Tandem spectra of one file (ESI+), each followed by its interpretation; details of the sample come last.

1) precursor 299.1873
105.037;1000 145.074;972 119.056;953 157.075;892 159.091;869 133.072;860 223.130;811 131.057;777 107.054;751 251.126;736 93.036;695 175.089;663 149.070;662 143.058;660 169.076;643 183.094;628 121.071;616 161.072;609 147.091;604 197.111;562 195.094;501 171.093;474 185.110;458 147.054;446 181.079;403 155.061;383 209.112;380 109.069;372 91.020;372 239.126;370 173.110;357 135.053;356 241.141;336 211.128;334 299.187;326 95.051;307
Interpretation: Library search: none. No confident formula. Fragments with one fitting formula: 155.061 C10H7N2+. tR 3.3 min.

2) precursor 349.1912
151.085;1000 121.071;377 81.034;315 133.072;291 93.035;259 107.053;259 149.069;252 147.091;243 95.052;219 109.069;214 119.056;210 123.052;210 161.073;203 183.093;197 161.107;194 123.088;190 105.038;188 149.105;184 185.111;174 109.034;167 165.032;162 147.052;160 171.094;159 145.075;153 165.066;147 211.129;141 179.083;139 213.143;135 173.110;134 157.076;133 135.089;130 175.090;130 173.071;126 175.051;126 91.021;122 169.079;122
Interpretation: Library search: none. No confident formula. Fragments with one fitting formula: 161.107 C10H13N2+, 157.076 C10H9N2+, 81.034 C5H5O+. tR 5.8 min.

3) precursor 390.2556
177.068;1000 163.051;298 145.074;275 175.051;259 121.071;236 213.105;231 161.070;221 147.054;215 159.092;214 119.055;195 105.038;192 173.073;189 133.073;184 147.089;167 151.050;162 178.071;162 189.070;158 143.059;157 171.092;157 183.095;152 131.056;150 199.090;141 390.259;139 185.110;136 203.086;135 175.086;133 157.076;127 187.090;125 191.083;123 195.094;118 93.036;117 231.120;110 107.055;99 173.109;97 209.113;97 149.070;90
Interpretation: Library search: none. No confident formula. Fragments with one fitting formula: 171.092 C11H11N2+, 157.076 C10H9N2+. tR 1.5 min.

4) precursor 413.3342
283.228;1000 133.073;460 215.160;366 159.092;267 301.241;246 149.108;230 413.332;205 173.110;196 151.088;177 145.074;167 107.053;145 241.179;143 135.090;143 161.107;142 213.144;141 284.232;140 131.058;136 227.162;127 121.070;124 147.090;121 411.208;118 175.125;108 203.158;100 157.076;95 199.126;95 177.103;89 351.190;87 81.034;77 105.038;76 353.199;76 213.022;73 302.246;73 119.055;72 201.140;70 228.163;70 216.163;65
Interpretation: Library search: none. No confident formula. Fragments with one fitting formula: 161.107 C10H13N2+, 157.076 C10H9N2+, 149.108 C9H13N2+. tR 5.7 min.

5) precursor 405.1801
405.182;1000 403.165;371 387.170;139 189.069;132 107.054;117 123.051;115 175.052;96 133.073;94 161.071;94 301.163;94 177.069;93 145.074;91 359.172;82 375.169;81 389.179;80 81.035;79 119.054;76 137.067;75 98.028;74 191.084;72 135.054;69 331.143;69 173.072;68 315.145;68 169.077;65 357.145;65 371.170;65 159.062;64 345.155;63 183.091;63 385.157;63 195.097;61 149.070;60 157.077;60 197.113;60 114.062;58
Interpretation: Best ion formula, uncertain: C24H25N2O4+. This scan alone may not settle the call. tR 0.8 min.

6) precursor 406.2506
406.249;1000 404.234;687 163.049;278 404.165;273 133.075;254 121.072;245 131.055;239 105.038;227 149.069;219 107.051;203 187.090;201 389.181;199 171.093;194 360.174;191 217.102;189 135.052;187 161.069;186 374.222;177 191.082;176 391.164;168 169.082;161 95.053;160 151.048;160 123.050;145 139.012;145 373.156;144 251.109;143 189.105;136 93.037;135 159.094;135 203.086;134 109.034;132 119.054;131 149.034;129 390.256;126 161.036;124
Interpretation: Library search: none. No confident formula. tR 0.4 min.

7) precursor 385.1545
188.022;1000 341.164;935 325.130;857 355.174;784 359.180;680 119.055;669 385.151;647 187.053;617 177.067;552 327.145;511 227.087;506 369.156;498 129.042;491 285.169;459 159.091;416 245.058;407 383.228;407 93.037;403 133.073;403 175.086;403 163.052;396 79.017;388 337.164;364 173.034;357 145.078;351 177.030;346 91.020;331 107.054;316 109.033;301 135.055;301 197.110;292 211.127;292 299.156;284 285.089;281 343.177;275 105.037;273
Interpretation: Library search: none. No confident formula. Mass differences fit CO2 to 341.164. tR 3.7 min.

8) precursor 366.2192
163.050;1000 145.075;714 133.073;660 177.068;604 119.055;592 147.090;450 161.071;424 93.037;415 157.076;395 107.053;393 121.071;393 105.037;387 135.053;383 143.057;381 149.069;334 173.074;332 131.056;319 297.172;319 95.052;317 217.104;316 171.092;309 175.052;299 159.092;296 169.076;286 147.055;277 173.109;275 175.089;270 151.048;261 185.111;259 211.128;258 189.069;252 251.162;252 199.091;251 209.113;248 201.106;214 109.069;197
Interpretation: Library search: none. No confident formula. Fragments with one fitting formula: 171.092 C11H11N2+, 157.076 C10H9N2+. tR 3.9 min.

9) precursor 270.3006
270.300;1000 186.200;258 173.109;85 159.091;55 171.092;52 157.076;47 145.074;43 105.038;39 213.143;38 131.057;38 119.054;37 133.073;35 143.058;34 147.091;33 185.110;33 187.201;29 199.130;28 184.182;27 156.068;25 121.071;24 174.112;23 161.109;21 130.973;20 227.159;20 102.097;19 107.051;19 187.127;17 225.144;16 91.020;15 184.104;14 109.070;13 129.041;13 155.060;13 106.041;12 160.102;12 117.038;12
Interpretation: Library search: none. No confident formula. tR 4.9 min.

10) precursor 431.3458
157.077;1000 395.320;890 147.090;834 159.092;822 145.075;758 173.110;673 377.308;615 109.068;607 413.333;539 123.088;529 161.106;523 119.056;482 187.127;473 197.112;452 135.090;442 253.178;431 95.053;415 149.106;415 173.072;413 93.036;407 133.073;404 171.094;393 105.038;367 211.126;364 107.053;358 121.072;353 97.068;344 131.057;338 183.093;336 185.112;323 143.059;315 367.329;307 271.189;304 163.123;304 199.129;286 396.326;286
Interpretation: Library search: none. No confident formula. Mass differences fit H2O to 413.333, CH2O2 + H2O to 367.329. Fragments with one fitting formula: 163.123 C10H15N2+. tR 4.9 min.

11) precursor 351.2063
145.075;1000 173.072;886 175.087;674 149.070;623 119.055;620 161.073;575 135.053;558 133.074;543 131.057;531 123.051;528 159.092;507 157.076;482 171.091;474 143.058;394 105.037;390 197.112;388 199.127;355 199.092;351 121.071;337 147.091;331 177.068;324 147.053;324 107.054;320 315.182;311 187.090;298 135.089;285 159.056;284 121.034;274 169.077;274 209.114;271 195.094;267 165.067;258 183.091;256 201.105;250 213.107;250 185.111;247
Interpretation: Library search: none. No confident formula. Fragments with one fitting formula: 157.076 C10H9N2+. tR 1.3 min.

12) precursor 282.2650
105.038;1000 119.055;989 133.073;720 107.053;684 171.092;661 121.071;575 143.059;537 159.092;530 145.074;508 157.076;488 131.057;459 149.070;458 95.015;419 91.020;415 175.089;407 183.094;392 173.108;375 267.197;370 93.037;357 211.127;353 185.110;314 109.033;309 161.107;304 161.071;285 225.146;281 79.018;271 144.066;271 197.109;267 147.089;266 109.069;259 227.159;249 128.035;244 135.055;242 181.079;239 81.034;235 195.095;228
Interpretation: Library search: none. No confident formula. Fragments with one fitting formula: 81.034 C5H5O+, 79.018 C5H3O+. tR 5.0 min.

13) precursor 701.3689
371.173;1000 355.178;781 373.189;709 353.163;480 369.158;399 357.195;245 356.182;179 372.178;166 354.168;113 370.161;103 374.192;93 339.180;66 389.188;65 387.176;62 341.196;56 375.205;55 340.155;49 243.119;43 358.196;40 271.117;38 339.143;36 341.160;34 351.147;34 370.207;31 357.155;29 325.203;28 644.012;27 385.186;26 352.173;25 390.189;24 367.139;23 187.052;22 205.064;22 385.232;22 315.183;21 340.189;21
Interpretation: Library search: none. Tentative formulas, best first: C34H57N2O11S+ (100% of fragment height). tR 3.2 min.

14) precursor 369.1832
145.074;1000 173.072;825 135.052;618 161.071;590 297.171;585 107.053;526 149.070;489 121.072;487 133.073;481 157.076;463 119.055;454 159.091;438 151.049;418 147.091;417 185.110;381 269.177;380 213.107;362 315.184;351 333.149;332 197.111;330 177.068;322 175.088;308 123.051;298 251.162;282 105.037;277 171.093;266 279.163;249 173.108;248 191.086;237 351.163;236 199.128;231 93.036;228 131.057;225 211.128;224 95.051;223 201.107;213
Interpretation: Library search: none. No confident formula. Fragments with one fitting formula: 157.076 C10H9N2+. tR 4.7 min.

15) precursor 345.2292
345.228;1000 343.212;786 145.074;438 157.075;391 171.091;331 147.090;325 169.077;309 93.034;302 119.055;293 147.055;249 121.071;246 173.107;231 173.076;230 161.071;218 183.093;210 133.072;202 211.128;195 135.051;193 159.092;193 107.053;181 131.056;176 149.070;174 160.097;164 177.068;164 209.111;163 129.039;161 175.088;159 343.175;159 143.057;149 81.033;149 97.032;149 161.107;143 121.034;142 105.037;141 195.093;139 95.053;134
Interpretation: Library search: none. No confident formula. Fragments with one fitting formula: 173.107 C11H13N2+, 169.077 C11H9N2+, 161.107 C10H13N2+, 81.033 C5H5O+. tR 4.5 min.

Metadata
Species: Sarcophyton glaucum
Acquired on: maXis
Latitude and longitude as deposited: 7.70 N, 134.56 E
Method: C18 reverse phase, ESI positive, maXis
Extract: dichloromethane-methanol (1:1)
Genotype: clade D
Material: soft coral tissue, dried
Title: Sarcophyton coral samples from Palau
Tags: coral
Repository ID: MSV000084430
